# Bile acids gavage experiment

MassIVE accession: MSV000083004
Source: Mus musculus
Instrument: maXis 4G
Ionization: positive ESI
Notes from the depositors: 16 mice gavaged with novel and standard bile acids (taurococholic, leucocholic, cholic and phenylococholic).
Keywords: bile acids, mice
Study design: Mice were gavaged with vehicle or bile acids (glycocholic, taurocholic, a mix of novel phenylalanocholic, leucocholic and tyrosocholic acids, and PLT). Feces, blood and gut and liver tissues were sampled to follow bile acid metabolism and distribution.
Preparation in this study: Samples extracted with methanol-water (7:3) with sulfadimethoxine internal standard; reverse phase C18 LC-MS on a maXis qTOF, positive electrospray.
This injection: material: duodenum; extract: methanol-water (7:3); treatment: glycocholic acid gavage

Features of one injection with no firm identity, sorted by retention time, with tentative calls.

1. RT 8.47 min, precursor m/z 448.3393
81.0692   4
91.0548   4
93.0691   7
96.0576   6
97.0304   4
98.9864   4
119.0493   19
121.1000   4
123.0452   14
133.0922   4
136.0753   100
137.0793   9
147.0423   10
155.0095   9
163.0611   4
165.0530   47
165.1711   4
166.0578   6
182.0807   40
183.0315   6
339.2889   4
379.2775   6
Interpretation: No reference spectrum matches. No formula scored well. Fragments with one fitting formula: 136.0753 C8H10NO+, 93.0691 C7H9+.

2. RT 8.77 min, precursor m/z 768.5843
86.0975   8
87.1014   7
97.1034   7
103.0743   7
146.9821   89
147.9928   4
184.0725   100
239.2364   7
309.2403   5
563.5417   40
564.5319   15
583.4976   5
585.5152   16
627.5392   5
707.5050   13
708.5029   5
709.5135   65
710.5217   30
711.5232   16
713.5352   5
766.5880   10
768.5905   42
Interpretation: Ion formula probably C44H83NO7P+. A better scan would help confirm this. Estimated probability 0.71.

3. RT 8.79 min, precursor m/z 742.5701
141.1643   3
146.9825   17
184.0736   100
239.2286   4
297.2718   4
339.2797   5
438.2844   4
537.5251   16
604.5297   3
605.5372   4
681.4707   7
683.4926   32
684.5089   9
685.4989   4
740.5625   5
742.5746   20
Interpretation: Likely the lipid PC O-34:3 (C42H80NO7P, [M+H]+). Estimated probability 0.73.

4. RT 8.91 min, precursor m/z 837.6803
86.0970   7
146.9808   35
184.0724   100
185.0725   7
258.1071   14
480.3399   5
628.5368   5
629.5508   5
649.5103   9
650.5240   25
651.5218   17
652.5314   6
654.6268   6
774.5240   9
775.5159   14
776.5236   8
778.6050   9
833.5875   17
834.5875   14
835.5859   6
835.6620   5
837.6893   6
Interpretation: Ion C49H94N2O6P+, likely [M+H]+ of C49H93N2O6P; structure open. Estimated probability 0.76.

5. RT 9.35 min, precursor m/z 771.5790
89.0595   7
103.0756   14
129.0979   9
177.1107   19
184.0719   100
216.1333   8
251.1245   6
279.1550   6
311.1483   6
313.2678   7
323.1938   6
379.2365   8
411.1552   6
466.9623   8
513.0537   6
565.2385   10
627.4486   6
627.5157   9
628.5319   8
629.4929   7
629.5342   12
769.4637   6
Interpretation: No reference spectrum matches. No formula scored well. Fragments with one fitting formula: 103.0756 C5H11O2+, 89.0595 C4H9O2+.

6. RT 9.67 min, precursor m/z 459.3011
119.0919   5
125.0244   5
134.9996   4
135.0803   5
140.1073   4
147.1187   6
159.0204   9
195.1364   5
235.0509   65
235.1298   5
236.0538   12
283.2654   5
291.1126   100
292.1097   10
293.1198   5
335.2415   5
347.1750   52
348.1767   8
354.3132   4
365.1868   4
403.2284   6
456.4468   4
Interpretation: Ion formula probably C28H44O3P+. Another ion of the same compound would help confirm this.
